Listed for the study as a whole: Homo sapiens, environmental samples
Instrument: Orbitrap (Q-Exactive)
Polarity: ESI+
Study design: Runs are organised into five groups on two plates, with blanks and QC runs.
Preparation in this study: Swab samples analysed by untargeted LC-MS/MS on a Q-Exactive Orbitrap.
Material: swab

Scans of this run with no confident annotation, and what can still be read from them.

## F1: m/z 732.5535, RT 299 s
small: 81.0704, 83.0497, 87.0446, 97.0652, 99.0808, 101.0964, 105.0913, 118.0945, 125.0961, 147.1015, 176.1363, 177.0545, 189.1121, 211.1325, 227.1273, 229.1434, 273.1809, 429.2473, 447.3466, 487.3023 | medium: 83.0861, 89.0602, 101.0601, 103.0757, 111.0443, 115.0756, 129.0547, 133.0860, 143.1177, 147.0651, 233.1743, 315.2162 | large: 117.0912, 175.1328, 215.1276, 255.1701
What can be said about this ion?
Tentative composition C40H79NO8P+. Class: Glycerophospholipids. Confidence 0.58.
Assigned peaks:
315.2162: C17H31O5+
233.1743: C12H25O4+
229.1434: C12H21O4+
227.1273: C12H19O4+
215.1276: C11H19O4+
211.1325: C12H19O3+
189.1121: C9H17O4+
177.0545: C10H9O3+
175.1328: C9H19O3+
147.1015: C7H15O3+
147.0651: C6H11O4+
129.0547: C6H9O3+
125.0961: C8H13O+
117.0912: C6H13O2+
115.0756: C6H11O2+
111.0443: C6H7O2+
105.0913: C5H13O2+
103.0757: C5H11O2+
101.0964: C6H13O+
101.0601: C5H9O2+
99.0808: C6H11O+
97.0652: C6H9O+
87.0446: C4H7O2+
83.0861: C6H11+
81.0704: C6H9+

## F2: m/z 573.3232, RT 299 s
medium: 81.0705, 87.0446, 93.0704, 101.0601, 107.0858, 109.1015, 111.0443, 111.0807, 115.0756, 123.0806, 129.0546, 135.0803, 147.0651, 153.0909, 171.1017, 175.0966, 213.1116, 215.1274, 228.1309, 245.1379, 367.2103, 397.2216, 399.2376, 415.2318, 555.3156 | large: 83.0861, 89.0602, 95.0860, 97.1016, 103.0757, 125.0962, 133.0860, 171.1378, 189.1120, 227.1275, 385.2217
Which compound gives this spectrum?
Small ions: 171.1378 C10H19O2+, 171.1017 C9H15O3+, 135.0803 C9H11O+, 129.0546 C6H9O3+, 125.0962 C8H13O+, 123.0806 C8H11O+, 115.0756 C6H11O2+, 111.0807 C7H11O+, 111.0443 C6H7O2+, 109.1015 C8H13+, 107.0858 C8H11+, 103.0757 C5H11O2+, 101.0601 C5H9O2+, 97.1016 C7H13+, 95.0860 C7H11+, 93.0704 C7H9+, 89.0602 C4H9O2+, 87.0446 C4H7O2+, 83.0861 C6H11+, 81.0705 C6H9+. Commonly read as 89.0602 (polyethylene glycol unit), though other structures fit.

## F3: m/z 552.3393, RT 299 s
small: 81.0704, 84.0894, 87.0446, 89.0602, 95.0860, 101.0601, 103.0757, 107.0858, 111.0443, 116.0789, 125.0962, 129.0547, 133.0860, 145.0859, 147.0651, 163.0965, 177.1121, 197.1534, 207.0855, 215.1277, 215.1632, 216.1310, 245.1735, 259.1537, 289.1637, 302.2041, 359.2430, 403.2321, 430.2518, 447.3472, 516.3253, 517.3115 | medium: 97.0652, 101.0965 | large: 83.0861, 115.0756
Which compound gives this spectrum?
Small ions: 115.0756 C6H11O2+, 101.0965 C6H13O+, 97.0652 C6H9O+, 89.0602 C4H9O2+, 83.0861 C6H11+.

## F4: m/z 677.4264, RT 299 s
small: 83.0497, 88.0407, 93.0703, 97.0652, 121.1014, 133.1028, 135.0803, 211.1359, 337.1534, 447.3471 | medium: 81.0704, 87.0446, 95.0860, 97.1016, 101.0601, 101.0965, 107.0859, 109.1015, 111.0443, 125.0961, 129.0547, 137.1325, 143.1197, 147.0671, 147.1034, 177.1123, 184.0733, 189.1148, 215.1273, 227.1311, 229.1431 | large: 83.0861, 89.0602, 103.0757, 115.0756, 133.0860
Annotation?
Small ions: 147.0671 C7H7N4+, 137.1325 C10H17+, 135.0803 C9H11O+, 129.0547 C6H9O3+, 125.0961 C8H13O+, 121.1014 C9H13+, 115.0756 C6H11O2+, 111.0443 C6H7O2+, 109.1015 C8H13+, 107.0859 C8H11+, 103.0757 C5H11O2+, 101.0965 C6H13O+, 101.0601 C5H9O2+, 97.1016 C7H13+, 97.0652 C6H9O+, 95.0860 C7H11+, 93.0703 C7H9+, 89.0602 C4H9O2+, 87.0446 C4H7O2+, 83.0861 C6H11+, 83.0497 C5H7O+, 81.0704 C6H9+. Commonly read as 89.0602 (polyethylene glycol unit), though other structures fit.

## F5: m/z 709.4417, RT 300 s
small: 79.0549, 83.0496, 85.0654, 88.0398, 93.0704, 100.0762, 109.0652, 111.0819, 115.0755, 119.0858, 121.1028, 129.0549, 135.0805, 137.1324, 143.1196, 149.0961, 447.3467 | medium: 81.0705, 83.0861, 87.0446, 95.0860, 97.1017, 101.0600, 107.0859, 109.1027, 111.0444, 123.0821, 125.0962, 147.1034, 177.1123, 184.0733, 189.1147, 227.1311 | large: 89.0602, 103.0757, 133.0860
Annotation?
Small ions: 149.0961 C10H13O+, 137.1324 C10H17+, 135.0805 C9H11O+, 129.0549 C6H9O3+, 125.0962 C8H13O+, 119.0858 C9H11+, 115.0755 C6H11O2+, 111.0444 C6H7O2+, 109.0652 C7H9O+, 107.0859 C8H11+, 103.0757 C5H11O2+, 101.0600 C5H9O2+, 100.0762 C5H10NO+, 97.1017 C7H13+, 95.0860 C7H11+, 93.0704 C7H9+, 89.0602 C4H9O2+, 88.0398 C3H6NO2+, 87.0446 C4H7O2+, 85.0654 C5H9O+, 83.0861 C6H11+, 83.0496 C5H7O+, 81.0705 C6H9+, 79.0549 C6H7+. Commonly read as 89.0602 (polyethylene glycol unit), though other structures fit.

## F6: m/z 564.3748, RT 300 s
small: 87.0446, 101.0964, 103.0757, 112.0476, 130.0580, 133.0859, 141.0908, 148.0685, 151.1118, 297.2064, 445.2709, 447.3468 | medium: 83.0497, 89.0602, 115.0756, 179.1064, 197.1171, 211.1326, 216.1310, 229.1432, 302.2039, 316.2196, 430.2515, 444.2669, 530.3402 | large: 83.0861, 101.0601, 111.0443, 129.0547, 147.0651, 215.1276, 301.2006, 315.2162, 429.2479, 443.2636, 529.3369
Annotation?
Ranked ion formulas (unconfirmed): C28H54NO10+, score 0.37. Small ions: 141.0908 C8H13O2+, 129.0547 C6H9O3+, 115.0756 C6H11O2+, 111.0443 C6H7O2+, 103.0757 C5H11O2+, 101.0964 C6H13O+, 101.0601 C5H9O2+, 89.0602 C4H9O2+, 83.0861 C6H11+, 83.0497 C5H7O+. Commonly read as 89.0602 (polyethylene glycol unit), though other structures fit.

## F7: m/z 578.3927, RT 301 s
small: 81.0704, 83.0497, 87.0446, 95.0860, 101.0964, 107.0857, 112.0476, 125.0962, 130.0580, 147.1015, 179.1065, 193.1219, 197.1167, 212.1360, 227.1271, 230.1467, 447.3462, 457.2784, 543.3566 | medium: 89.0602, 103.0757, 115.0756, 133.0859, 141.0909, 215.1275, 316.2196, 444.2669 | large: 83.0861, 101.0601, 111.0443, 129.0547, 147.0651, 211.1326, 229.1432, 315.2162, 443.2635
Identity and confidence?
Small ions: 141.0909 C8H13O2+, 129.0547 C6H9O3+, 125.0962 C8H13O+, 115.0756 C6H11O2+, 111.0443 C6H7O2+, 103.0757 C5H11O2+, 101.0964 C6H13O+, 101.0601 C5H9O2+, 89.0602 C4H9O2+, 83.0861 C6H11+, 83.0497 C5H7O+, 81.0704 C6H9+. Commonly read as 89.0602 (polyethylene glycol unit), though other structures fit.

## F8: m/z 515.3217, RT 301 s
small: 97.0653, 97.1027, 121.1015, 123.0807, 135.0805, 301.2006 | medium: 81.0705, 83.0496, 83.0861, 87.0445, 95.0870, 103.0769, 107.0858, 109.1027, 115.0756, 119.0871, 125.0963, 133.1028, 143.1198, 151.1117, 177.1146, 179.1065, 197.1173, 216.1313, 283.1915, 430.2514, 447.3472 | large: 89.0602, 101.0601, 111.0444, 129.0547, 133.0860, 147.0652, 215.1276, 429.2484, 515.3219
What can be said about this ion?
C27H47O9+; most likely C27H46O9 as [M+H]+. No structure assigned. Confidence 0.74.
Assigned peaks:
515.3219: C27H47O9+ (precursor)
429.2484: C22H37O8+ (C5H10O lost)
301.2006: C16H29O5+
283.1915: C16H27O4+
215.1276: C11H19O4+
197.1173: C11H17O3+
179.1065: C11H15O2+
151.1117: C10H15O+
147.0652: C6H11O4+
135.0805: C9H11O+
129.0547: C6H9O3+
125.0963: C8H13O+
123.0807: C8H11O+
121.1015: C9H13+
115.0756: C6H11O2+
111.0444: C6H7O2+
107.0858: C8H11+
101.0601: C5H9O2+
97.0653: C6H9O+
89.0602: C4H9O2+
87.0445: C4H7O2+
83.0861: C6H11+
83.0496: C5H7O+
81.0705: C6H9+

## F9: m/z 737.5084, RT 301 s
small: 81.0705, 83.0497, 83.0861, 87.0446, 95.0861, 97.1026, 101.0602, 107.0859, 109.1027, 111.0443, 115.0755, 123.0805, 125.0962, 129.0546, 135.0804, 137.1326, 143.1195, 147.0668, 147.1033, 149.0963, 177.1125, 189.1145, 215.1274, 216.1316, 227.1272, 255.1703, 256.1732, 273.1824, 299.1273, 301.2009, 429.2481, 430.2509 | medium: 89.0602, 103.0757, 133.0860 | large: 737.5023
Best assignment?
Small ions: 149.0963 C10H13O+, 147.0668 C7H7N4+, 137.1326 C10H17+, 135.0804 C9H11O+, 129.0546 C6H9O3+, 125.0962 C8H13O+, 123.0805 C8H11O+, 115.0755 C6H11O2+, 111.0443 C6H7O2+, 107.0859 C8H11+, 103.0757 C5H11O2+, 101.0602 C5H9O2+, 95.0861 C7H11+, 89.0602 C4H9O2+, 87.0446 C4H7O2+, 83.0861 C6H11+, 83.0497 C5H7O+, 81.0705 C6H9+. Commonly read as 89.0602 (polyethylene glycol unit), though other structures fit.

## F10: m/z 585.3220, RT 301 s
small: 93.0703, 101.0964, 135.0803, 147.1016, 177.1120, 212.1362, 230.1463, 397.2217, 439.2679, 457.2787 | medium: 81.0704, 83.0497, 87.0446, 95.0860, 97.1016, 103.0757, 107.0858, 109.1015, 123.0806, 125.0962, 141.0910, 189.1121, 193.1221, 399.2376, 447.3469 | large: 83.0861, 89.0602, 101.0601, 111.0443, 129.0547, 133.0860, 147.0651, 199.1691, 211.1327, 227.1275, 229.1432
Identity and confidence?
Ranked ion formulas (unconfirmed): C25H49N2O13+, score 0.17. Small ions: 147.1016 C7H15O3+, 141.0910 C8H13O2+, 135.0803 C9H11O+, 129.0547 C6H9O3+, 125.0962 C8H13O+, 123.0806 C8H11O+, 111.0443 C6H7O2+, 109.1015 C8H13+, 107.0858 C8H11+, 103.0757 C5H11O2+, 101.0964 C6H13O+, 101.0601 C5H9O2+, 97.1016 C7H13+, 95.0860 C7H11+, 93.0703 C7H9+, 89.0602 C4H9O2+, 87.0446 C4H7O2+, 83.0861 C6H11+, 83.0497 C5H7O+, 81.0704 C6H9+. Commonly read as 89.0602 (polyethylene glycol unit), though other structures fit.

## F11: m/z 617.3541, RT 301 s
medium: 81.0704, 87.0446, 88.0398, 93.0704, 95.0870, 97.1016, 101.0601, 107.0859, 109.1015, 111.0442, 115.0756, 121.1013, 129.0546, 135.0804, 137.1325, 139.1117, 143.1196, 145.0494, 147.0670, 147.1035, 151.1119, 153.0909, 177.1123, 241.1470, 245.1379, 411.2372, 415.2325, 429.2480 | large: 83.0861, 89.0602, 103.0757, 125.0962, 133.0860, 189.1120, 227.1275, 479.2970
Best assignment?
Tentative composition C31H53O12+. Another ion of the same compound would help confirm this. Confidence 0.66.
Assigned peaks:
429.2480: C22H37O8+ (C9H16O4 lost)
415.2325: C21H35O8+
411.2372: C22H35O7+
245.1379: C12H21O5+
227.1275: C12H19O4+
189.1120: C9H17O4+
153.0909: C9H13O2+
151.1119: C10H15O+
145.0494: C6H9O4+
139.1117: C9H15O+
137.1325: C10H17+
135.0804: C9H11O+
129.0546: C6H9O3+
125.0962: C8H13O+
121.1013: C9H13+
115.0756: C6H11O2+
111.0442: C6H7O2+
109.1015: C8H13+
107.0859: C8H11+
103.0757: C5H11O2+
101.0601: C5H9O2+
97.1016: C7H13+
93.0704: C7H9+
89.0602: C4H9O2+
87.0446: C4H7O2+
83.0861: C6H11+
81.0704: C6H9+

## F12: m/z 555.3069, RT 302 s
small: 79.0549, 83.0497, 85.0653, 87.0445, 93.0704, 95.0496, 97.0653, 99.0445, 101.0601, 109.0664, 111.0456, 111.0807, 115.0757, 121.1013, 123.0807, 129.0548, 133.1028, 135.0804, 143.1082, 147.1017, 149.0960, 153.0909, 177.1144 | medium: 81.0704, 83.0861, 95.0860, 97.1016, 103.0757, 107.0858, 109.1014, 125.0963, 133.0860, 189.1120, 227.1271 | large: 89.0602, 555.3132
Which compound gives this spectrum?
Ranked ion formulas (unconfirmed): C31H43N2O7+, score 0.13. Small ions: 149.0960 C10H13O+, 147.1017 C7H15O3+, 135.0804 C9H11O+, 129.0548 C6H9O3+, 125.0963 C8H13O+, 123.0807 C8H11O+, 121.1013 C9H13+, 115.0757 C6H11O2+, 111.0807 C7H11O+, 109.1014 C8H13+, 107.0858 C8H11+, 103.0757 C5H11O2+, 101.0601 C5H9O2+, 99.0445 C5H7O2+, 97.1016 C7H13+, 97.0653 C6H9O+, 95.0860 C7H11+, 95.0496 C6H7O+, 93.0704 C7H9+, 89.0602 C4H9O2+, 87.0445 C4H7O2+, 85.0653 C5H9O+, 83.0861 C6H11+, 83.0497 C5H7O+, 81.0704 C6H9+, 79.0549 C6H7+. Commonly read as 89.0602 (polyethylene glycol unit), though other structures fit.

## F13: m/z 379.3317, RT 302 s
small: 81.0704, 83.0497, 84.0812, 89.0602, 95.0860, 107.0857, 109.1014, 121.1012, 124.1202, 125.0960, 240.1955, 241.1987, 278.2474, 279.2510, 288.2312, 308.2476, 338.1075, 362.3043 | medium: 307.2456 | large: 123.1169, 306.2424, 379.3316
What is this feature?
Tentative composition C23H43N2O2+. Another ion of the same compound would help confirm this. Confidence 0.78.
Assigned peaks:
379.3316: C23H43N2O2+ (precursor)
306.2424: C19H32NO2+ (C4H11N lost)
278.2474: C18H32NO+ (C5H11NO lost)
240.1955: C14H26NO2+ (C9H17N lost)
123.1169: C9H15+
81.0704: C6H9+

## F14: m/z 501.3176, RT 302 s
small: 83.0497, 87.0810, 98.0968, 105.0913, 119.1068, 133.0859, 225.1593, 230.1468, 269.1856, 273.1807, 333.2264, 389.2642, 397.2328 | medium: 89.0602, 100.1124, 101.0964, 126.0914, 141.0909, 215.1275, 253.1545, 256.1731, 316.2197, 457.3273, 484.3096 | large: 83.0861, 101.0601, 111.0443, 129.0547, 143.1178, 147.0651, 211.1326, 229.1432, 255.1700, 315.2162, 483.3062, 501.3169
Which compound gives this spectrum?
Ranked ion formulas (unconfirmed): C25H45N2O8+, score 0.40; C26H41N6O4+, score 0.10. Small ions: 143.1178 C7H15N2O+, 141.0909 C8H13O2+, 129.0547 C6H9O3+, 126.0914 C7H12NO+, 119.1068 C6H15O2+, 111.0443 C6H7O2+, 105.0913 C5H13O2+, 101.0964 C6H13O+, 101.0601 C5H9O2+, 100.1124 C6H14N+, 98.0968 C6H12N+, 89.0602 C4H9O2+, 87.0810 C5H11O+, 83.0861 C6H11+, 83.0497 C5H7O+.

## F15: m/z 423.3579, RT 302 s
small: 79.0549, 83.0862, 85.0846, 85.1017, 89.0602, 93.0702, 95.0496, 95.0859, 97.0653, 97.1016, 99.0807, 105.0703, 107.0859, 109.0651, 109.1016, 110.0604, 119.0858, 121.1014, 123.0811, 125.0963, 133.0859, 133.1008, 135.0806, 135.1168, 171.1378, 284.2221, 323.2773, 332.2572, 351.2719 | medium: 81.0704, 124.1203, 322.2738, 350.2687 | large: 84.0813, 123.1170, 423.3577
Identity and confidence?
C25H47N2O3+; most likely C25H46N2O3 as [M+H]+. No structure assigned. Confidence 0.81.
Assigned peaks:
423.3577: C25H47N2O3+ (precursor)
350.2687: C21H36NO3+ (C4H11N lost)
322.2738: C20H36NO2+ (C5H11NO lost)
123.1170: C9H15+
95.0859: C7H11+
84.0813: C5H10N+
81.0704: C6H9+

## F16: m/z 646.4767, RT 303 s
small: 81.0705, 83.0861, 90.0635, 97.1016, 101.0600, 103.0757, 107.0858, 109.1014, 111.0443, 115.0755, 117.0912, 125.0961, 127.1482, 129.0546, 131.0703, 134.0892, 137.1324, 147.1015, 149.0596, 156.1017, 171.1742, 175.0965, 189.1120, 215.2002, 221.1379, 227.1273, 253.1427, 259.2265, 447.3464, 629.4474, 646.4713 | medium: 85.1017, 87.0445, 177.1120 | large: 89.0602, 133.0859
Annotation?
Small ions: 117.0912 C6H13O2+, 103.0757 C5H11O2+, 89.0602 C4H9O2+, 87.0445 C4H7O2+, 85.1017 C6H13+. Commonly read as 89.0602 (polyethylene glycol unit), though other structures fit.
